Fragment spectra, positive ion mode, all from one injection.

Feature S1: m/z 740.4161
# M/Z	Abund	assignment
56.0503	105	C3H6N+
57.0344	29
75.0446	33
98.0606	81	C5H8NO+
107.0496	28
131.1069	45	C7H15O2+
133.0647	31
135.0807	915	C9H11O+
147.0809	33
161.0963	93	C11H13O+
173.0961	175	C12H13O+
175.1119	22
191.1067	71	C12H15O2+
209.1171	31
232.1335	183	C14H18NO2+
265.1800	316	C16H25O3+
325.1800	256	C21H25O3+
327.1965	24
419.2225	89	C27H31O4+
457.2372	46	C30H33O4+
474.2625	19
516.2753	173	C32H38NO5+
599.5008	66
740.4160	1000	precursor
Which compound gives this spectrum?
Best ion formula, uncertain: C45H58NO8+. Elutes at 7.7 min.

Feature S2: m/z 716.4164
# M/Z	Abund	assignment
75.0447	31
107.0494	31
131.1068	45	C7H15O2+
133.0651	111	C9H9O+
135.0807	1000	C9H11O+
147.0805	43	C10H11O+
159.0807	24
161.0963	25
173.0963	150	C12H13O+
175.1118	30
191.1069	282	C12H15O2+
209.1176	39
265.1800	180	C16H25O3+
285.1487	22
325.1801	278	C21H25O3+
327.1950	51	C21H27O3+
419.2220	89	C27H31O4+
457.2371	57	C30H33O4+
475.2487	104	C30H35O5+
536.5037	23
549.3221	50	C34H45O6+
575.5035	34
Identity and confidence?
[M+NH4]+ of C43H54O8; a weak lead is CCCCOCC(O)COc1ccc(C(C)(C)c2ccc(OCC(O)COc3ccc(C(C)(C)c4ccc(OCC5CO5)cc4)cc3)cc2)cc1 or something close to it. Class: Benzene and substituted derivatives. Elutes at 7.7 min.
Chance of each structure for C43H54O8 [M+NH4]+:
CCCCOCC(O)COc1ccc(C(C)(C)c2ccc(OCC(O)COc3ccc(C(C)(C)c4ccc(OCC5CO5)cc4)cc3)cc2)cc1 0.37
CC(C)COCC(O)COc1ccc(C(C)(C)c2ccc(OCC(O)COc3ccc(C(C)(C)c4ccc(OCC5CO5)cc4)cc3)cc2)cc1 0.15
not listed 0.48

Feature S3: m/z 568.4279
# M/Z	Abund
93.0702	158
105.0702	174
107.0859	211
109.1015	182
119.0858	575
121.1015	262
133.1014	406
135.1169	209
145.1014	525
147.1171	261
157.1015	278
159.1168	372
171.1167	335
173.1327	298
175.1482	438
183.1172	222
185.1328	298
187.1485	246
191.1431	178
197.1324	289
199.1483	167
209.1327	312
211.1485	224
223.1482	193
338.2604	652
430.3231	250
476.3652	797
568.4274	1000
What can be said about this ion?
Fragments with one fitting formula: 173.1327 C13H17+, 171.1167 C13H15+, 159.1168 C12H15+, 157.1015 C12H13+, 147.1171 C11H15+, 145.1014 C11H13+, 135.1169 C10H15+, 133.1014 C10H13+, 121.1015 C9H13+, 119.0858 C9H11+, 109.1015 C8H13+, 107.0859 C8H11+, 105.0702 C8H9+, 93.0702 C7H9+. Formula candidates: C36H59NO2P+ (100% of fragment height). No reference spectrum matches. Elutes at 7.7 min.

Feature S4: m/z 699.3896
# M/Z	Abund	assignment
57.0344	33
105.0704	45	C8H9+
107.0496	100	C7H7O+
121.0649	22
133.0650	534	C9H9O+
135.0807	1000	C9H11O+
147.0806	74	C10H11O+
151.0755	43	C9H11O2+
173.0963	224	C12H13O+
175.1118	41	C12H15O+
191.1068	83	C12H15O2+
209.1174	65	C12H17O3+
265.1794	24
285.1490	36
325.1801	454	C21H25O3+
327.1957	39
419.2227	37
457.2378	103	C30H33O4+
493.2591	22
684.3633	24
Identity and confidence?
[M+H]+ of C43H54O8; a weak lead is CCCCOCC(O)COc1ccc(C(C)(C)c2ccc(OCC(O)COc3ccc(C(C)(C)c4ccc(OCC5CO5)cc4)cc3)cc2)cc1 or something close to it. Class: Benzene and substituted derivatives. Elutes at 7.7 min.
Chance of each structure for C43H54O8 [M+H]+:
CCCCOCC(O)COc1ccc(C(C)(C)c2ccc(OCC(O)COc3ccc(C(C)(C)c4ccc(OCC5CO5)cc4)cc3)cc2)cc1 0.40
CC(C)COCC(O)COc1ccc(C(C)(C)c2ccc(OCC(O)COc3ccc(C(C)(C)c4ccc(OCC5CO5)cc4)cc3)cc2)cc1 0.12
not listed 0.48

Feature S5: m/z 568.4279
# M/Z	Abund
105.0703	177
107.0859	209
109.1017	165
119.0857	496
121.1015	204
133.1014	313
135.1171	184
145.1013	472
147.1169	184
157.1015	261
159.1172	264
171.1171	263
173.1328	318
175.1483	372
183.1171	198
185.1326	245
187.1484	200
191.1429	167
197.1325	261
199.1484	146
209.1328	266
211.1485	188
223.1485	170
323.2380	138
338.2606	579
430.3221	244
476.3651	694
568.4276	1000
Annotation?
Fragments with one fitting formula: 173.1328 C13H17+, 171.1171 C13H15+, 159.1172 C12H15+, 157.1015 C12H13+, 147.1169 C11H15+, 145.1013 C11H13+, 135.1171 C10H15+, 133.1014 C10H13+, 121.1015 C9H13+, 119.0857 C9H11+, 109.1017 C8H13+, 107.0859 C8H11+, 105.0703 C8H9+. Formula candidates: C36H59NO2P+ (100% of fragment height). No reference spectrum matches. Elutes at 7.8 min.

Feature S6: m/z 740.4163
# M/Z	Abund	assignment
56.0373	19
56.0502	95	C3H6N+
57.0343	24
57.0705	24
67.0550	27
81.0703	44	C6H9+
95.0861	58	C7H11+
98.0607	65	C5H8NO+
107.0856	32	C8H11+
131.1065	42	C7H15O2+
135.0806	734	C9H11O+
138.1832	27
147.0813	27
159.1006	30
161.0965	69	C11H13O+
173.0963	165	C12H13O+
191.1064	49	C12H15O2+
213.8984	32
232.1333	184	C14H18NO2+
265.1793	271	C16H25O3+
309.2786	66	C20H37O2+
325.1804	272	C21H25O3+
419.2202	56	C27H31O4+
516.2757	140	C32H38NO5+
597.4813	34
599.5004	430
740.4156	1000	precursor
Which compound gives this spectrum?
Best ion formula, uncertain: C45H58NO8+. Elutes at 7.8 min.

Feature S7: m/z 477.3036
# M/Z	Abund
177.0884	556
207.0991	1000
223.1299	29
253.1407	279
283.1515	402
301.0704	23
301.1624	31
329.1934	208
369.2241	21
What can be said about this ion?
No confident formula. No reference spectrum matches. Elutes at 7.8 min.

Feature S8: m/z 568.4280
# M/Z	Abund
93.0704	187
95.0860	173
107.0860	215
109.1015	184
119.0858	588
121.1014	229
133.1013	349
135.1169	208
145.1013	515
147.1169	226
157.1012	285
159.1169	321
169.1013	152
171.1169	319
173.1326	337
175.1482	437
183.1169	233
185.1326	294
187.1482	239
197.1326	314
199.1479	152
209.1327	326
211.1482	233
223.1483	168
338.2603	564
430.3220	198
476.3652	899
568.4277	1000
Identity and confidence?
Fragments with one fitting formula: 173.1326 C13H17+, 171.1169 C13H15+, 169.1013 C13H13+, 159.1169 C12H15+, 157.1012 C12H13+, 147.1169 C11H15+, 145.1013 C11H13+, 135.1169 C10H15+, 133.1013 C10H13+, 121.1014 C9H13+, 119.0858 C9H11+, 109.1015 C8H13+, 107.0860 C8H11+, 95.0860 C7H11+, 93.0704 C7H9+. Formula candidates: C36H59NO2P+ (100% of fragment height). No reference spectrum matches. Elutes at 7.8 min.

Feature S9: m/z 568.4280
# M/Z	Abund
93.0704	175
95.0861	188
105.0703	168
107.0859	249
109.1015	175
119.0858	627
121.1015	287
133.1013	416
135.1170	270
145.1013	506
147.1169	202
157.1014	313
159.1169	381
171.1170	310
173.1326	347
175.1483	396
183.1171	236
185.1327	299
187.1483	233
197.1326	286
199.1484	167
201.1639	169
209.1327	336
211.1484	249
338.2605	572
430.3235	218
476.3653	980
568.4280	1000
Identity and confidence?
Fragments with one fitting formula: 173.1326 C13H17+, 171.1170 C13H15+, 159.1169 C12H15+, 157.1014 C12H13+, 147.1169 C11H15+, 145.1013 C11H13+, 135.1170 C10H15+, 133.1013 C10H13+, 121.1015 C9H13+, 119.0858 C9H11+, 109.1015 C8H13+, 107.0859 C8H11+, 105.0703 C8H9+, 95.0861 C7H11+, 93.0704 C7H9+. Formula candidates: C36H59NO2P+ (100% of fragment height). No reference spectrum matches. Elutes at 7.8 min.

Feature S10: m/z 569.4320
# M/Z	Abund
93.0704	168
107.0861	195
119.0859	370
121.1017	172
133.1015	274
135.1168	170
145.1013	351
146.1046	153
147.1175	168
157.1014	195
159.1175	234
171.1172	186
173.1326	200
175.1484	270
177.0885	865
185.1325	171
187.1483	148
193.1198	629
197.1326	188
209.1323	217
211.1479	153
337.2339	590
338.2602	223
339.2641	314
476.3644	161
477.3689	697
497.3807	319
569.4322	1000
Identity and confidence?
Fragments with one fitting formula: 173.1326 C13H17+, 171.1172 C13H15+, 159.1175 C12H15+, 157.1014 C12H13+, 147.1175 C11H15+, 145.1013 C11H13+, 135.1168 C10H15+, 133.1015 C10H13+, 121.1017 C9H13+, 119.0859 C9H11+, 107.0861 C8H11+, 93.0704 C7H9+. No confident formula. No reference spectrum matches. Elutes at 7.8 min.

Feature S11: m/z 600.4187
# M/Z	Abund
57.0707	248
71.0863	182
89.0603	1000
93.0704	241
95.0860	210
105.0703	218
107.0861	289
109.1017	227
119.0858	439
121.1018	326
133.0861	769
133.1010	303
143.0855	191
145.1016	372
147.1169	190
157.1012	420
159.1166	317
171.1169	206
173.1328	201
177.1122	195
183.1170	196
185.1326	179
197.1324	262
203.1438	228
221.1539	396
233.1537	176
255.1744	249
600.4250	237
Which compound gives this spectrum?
Fragments with one fitting formula: 173.1328 C13H17+, 171.1169 C13H15+, 159.1166 C12H15+, 157.1012 C12H13+, 147.1169 C11H15+, 145.1016 C11H13+, 143.0855 C11H11+, 133.1010 C10H13+, 121.1018 C9H13+, 119.0858 C9H11+, 109.1017 C8H13+, 107.0861 C8H11+, 105.0703 C8H9+, 95.0860 C7H11+, 93.0704 C7H9+, 89.0603 C4H9O2+, 71.0863 C5H11+, 57.0707 C4H9+. No confident formula. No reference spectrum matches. Elutes at 7.8 min.

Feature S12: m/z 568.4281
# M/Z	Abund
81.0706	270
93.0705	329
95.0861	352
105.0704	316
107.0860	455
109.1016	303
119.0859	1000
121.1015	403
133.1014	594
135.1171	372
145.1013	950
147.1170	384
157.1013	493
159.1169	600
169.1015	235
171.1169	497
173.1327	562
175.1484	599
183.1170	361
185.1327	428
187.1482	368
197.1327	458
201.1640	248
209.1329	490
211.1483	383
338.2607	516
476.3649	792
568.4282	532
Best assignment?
Fragments with one fitting formula: 173.1327 C13H17+, 171.1169 C13H15+, 169.1015 C13H13+, 159.1169 C12H15+, 157.1013 C12H13+, 147.1170 C11H15+, 145.1013 C11H13+, 135.1171 C10H15+, 133.1014 C10H13+, 121.1015 C9H13+, 119.0859 C9H11+, 109.1016 C8H13+, 107.0860 C8H11+, 105.0704 C8H9+, 95.0861 C7H11+, 93.0705 C7H9+, 81.0706 C6H9+. Formula candidates: C36H59NO2P+ (100% of fragment height). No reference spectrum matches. Elutes at 7.8 min.

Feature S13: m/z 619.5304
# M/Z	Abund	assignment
55.0551	116	C4H7+
57.0708	141	C4H9+
67.0550	126	C5H7+
69.0708	272	C5H9+
81.0706	358	C6H9+
83.0862	367	C6H11+
95.0861	427	C7H11+
97.1016	242	C7H13+
107.0859	147	C8H11+
109.1016	354	C8H13+
111.1172	147	C8H15+
121.1017	169	C9H13+
123.1171	170	C9H15+
135.1168	117	C10H15+
147.1169	119	C11H15+
161.1325	120	C12H17+
175.1484	112	C13H19+
179.1038	121
191.1068	119	C12H15O2+
261.2218	114	C18H29O+
335.2578	112	C21H35O3+
337.2740	170	C21H37O3+
339.2879	202
341.3048	128	C21H41O3+
527.4819	463	C36H63O2+
545.4908	308
601.5222	521	C39H69O4+
619.5327	1000	precursor
What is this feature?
Best ion formula, uncertain: C39H71O5+. Elutes at 7.8 min.

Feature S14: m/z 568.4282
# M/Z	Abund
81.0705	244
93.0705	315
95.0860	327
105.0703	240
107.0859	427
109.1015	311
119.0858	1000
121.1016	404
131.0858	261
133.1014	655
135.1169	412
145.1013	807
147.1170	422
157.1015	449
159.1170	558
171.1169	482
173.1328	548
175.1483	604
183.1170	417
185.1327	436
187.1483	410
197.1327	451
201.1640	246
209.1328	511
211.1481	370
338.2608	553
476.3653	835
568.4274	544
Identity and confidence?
Fragments with one fitting formula: 173.1328 C13H17+, 171.1169 C13H15+, 159.1170 C12H15+, 157.1015 C12H13+, 147.1170 C11H15+, 145.1013 C11H13+, 135.1169 C10H15+, 133.1014 C10H13+, 131.0858 C10H11+, 121.1016 C9H13+, 119.0858 C9H11+, 109.1015 C8H13+, 107.0859 C8H11+, 105.0703 C8H9+, 95.0860 C7H11+, 93.0705 C7H9+, 81.0705 C6H9+. Formula candidates: C36H59NO2P+ (100% of fragment height). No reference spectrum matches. Elutes at 7.9 min.

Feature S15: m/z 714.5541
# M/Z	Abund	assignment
81.0706	26
93.0705	22
95.0857	35
121.1014	31
233.2262	47	C17H29+
245.2271	48	C18H29+
250.2534	79	C17H32N+
262.2531	1000	C18H32N+
272.2588	54	C16H34NO2+
280.2638	99	C18H34NO+
504.4792	51	C33H62NO2+
516.4780	224	C34H62NO2+
518.4921	58	C34H64NO2+
534.4891	143	C34H64NO3+
573.4875	108	C37H65O4+
696.5447	25
What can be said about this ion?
A weak lead: HexCer 34:2;O3, C40H75NO9, [M+H]+. Elutes at 7.9 min.

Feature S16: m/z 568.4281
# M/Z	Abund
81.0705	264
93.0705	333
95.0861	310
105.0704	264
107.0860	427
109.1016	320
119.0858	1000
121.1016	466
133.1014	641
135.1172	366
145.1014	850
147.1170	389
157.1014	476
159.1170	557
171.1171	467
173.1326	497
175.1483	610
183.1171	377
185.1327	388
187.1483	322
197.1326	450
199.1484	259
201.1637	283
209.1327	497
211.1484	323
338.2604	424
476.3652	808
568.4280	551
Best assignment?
Fragments with one fitting formula: 173.1326 C13H17+, 171.1171 C13H15+, 159.1170 C12H15+, 157.1014 C12H13+, 147.1170 C11H15+, 145.1014 C11H13+, 135.1172 C10H15+, 133.1014 C10H13+, 121.1016 C9H13+, 119.0858 C9H11+, 109.1016 C8H13+, 107.0860 C8H11+, 105.0704 C8H9+, 95.0861 C7H11+, 93.0705 C7H9+, 81.0705 C6H9+. Formula candidates: C36H59NO2P+ (100% of fragment height). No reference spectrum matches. Elutes at 7.9 min.

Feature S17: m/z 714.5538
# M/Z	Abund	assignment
81.0705	21
95.0860	21
121.1016	24
135.1170	20
233.2270	48	C17H29+
245.2263	44	C18H29+
250.2530	77	C17H32N+
262.2532	1000	C18H32N+
272.2584	65	C16H34NO2+
280.2639	100	C18H34NO+
504.4783	37
516.4784	214	C34H62NO2+
518.4936	47	C34H64NO2+
534.4887	141	C34H64NO3+
573.4875	83	C37H65O4+
696.5421	32
Identity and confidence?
A weak lead: HexCer 34:2;O3, C40H75NO9, [M+H]+. Elutes at 7.9 min.

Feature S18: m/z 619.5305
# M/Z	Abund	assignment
57.0706	193	C4H9+
67.0550	144	C5H7+
69.0705	199	C5H9+
71.0864	124	C5H11+
81.0706	396	C6H9+
83.0861	273	C6H11+
95.0861	402	C7H11+
97.1017	302	C7H13+
107.0860	125	C8H11+
109.1014	273	C8H13+
111.1171	169	C8H15+
119.0859	135	C9H11+
121.1015	212	C9H13+
123.1171	163	C9H15+
135.1171	183	C10H15+
145.1011	113	C11H13+
163.1486	137	C12H19+
177.0889	146
261.2220	150	C18H29O+
263.2371	121	C18H31O+
335.2580	141	C21H35O3+
337.2743	199	C21H37O3+
339.2905	225	C21H39O3+
341.3057	250	C21H41O3+
527.4830	532	C36H63O2+
545.4924	252	C36H65O3+
601.5195	573	C39H69O4+
619.5314	1000	precursor
What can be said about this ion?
Likely formula C39H70O5 ([M+H]+, ion C39H71O5+). Class: Glycerolipids. Elutes at 7.9 min.

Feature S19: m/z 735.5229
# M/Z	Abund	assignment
59.0500	39
131.1067	53	C7H15O2+
177.0884	779
184.0735	48
193.1198	693
207.0992	237
209.1508	39
223.1304	1000
239.1619	78	C12H24NaO3+
253.1407	337
267.1581	29
269.1721	222	C13H26NaO4+
297.1666	26
339.2147	22
369.2264	23
What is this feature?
Likely formula C37H76O12 ([M+Na]+, ion C37H76NaO12+). This ion alone may not settle the call. Elutes at 7.9 min.

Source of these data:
Species: Nicotiana tabacum
Mass spectrometer: Orbitrap Fusion
Sample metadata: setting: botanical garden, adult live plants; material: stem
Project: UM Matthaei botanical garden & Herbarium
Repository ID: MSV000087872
